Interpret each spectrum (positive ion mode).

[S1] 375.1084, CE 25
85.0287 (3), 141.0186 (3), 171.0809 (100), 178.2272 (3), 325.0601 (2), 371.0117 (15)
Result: Formula candidates: C19H19O8+ 0.86. The first would be C19H18O8 as [M+H]+.

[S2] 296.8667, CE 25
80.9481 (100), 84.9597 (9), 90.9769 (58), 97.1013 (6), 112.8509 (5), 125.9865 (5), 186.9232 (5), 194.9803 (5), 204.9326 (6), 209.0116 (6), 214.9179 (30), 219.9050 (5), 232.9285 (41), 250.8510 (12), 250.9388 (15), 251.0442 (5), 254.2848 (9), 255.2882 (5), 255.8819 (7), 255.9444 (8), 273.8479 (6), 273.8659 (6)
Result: Reads as inorganic or metal-containing ion.

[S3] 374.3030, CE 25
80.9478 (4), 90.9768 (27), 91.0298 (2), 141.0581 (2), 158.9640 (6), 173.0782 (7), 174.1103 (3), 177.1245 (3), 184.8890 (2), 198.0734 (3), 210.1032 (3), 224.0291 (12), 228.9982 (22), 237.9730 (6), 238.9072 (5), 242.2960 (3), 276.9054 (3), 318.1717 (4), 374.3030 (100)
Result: Ion formula C22H41NNaO2+; adduct and structure open. This ion alone may not settle the call.

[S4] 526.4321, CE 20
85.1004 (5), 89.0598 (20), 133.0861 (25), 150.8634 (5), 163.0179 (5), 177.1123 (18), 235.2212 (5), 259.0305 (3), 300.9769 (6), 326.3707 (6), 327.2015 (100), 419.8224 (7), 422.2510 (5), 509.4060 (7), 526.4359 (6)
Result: Ion C27H60NO8+, likely [M+NH4]+ of C27H56O8; structure open. Class: Organooxygen compounds.
Annotated peaks: m/z 526.4359 precursor | m/z 509.4060 C27H57O8+ loss of NH3 | m/z 327.2015 C14H31O8+ | m/z 85.1004 C6H13+

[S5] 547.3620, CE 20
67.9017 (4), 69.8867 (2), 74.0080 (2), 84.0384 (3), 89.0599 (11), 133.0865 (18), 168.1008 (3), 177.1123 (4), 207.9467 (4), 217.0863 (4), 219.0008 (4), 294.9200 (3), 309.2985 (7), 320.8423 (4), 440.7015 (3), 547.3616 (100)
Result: Ion formula C27H56KO8+; adduct and structure open. This ion alone may not settle the call.

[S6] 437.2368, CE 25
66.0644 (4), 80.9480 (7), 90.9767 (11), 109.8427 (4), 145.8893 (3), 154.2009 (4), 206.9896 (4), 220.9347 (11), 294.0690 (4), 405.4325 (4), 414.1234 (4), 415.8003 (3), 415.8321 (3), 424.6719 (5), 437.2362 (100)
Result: Ion formula C18H38NaO10+; adduct and structure open. This ion alone may not settle the call.

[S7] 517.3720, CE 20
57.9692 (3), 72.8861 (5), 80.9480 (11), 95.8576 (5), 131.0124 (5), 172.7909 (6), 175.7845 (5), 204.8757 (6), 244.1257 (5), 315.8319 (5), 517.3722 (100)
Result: Ion formula C26H54NaO8+; adduct and structure open. This ion alone may not settle the call.

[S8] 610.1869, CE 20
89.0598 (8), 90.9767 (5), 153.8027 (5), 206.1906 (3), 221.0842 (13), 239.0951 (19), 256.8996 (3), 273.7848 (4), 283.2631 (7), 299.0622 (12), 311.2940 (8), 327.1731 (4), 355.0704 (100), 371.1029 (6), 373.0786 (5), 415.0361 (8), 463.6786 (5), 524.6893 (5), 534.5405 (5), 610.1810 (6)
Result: Reads as siloxane background ion.

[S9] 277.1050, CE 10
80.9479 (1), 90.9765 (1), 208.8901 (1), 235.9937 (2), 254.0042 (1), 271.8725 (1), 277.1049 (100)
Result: Reads as inorganic or metal-containing ion. A better scan would help confirm this.

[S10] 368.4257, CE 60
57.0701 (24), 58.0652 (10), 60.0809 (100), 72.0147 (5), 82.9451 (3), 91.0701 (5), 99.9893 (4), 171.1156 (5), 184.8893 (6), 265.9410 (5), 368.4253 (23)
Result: Likely docosyl(trimethyl)azanium, CCCCCCCCCCCCCCCCCCCCCC[N+](C)(C)C or a close isomer (C25H54N, [M]+).
Structure candidates for C25H54N [M]+, most likely first: 75% docosyl(trimethyl)azanium, CCCCCCCCCCCCCCCCCCCCCC[N+](C)(C)C | 25% something else
Annotated peaks: m/z 368.4253 precursor | m/z 60.0809 C3H10N+ | m/z 58.0652 C3H8N+ | m/z 57.0701 C4H9+

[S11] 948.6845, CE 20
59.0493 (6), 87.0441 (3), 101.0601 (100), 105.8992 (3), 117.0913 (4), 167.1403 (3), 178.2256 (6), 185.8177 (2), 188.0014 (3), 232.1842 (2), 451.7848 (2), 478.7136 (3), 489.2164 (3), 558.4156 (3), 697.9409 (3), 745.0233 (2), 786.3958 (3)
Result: By mass alone: 101.0601 C5H9O2+, 59.0493 C3H7O+.

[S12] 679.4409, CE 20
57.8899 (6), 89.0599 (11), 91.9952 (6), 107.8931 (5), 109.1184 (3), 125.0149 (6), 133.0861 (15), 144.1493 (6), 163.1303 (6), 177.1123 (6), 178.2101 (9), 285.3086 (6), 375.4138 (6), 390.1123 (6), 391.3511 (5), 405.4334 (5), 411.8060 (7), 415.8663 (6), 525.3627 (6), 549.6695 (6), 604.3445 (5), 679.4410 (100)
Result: Ion formula C33H68KO11+; adduct and structure open. This ion alone may not settle the call.

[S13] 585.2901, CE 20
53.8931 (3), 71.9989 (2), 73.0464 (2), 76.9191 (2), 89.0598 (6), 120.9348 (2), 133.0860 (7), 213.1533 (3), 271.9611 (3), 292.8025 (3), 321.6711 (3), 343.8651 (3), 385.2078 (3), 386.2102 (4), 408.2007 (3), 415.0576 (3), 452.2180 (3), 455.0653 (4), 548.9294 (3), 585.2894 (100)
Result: By mass alone: 133.0860 C6H13O3+, 89.0598 C4H9O2+. Commonly read as 133.0860 (polyethylene glycol unit), 89.0598 (polyethylene glycol unit), though other structures fit.

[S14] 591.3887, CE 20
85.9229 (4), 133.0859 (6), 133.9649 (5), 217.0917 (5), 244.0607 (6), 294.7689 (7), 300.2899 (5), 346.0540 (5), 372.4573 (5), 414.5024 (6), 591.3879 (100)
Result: Tentative composition C29H60KO9+. This ion alone may not settle the call.

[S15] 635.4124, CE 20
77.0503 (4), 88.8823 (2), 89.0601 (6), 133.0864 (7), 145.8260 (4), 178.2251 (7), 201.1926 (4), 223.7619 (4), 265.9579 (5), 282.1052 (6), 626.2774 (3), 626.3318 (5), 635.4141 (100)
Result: Tentative composition C31H64KO10+. This ion alone may not settle the call.

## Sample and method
Organism listed for the study: Homo sapiens
Study: Recurrent unidentified spectra of human urine (consensus spectra)
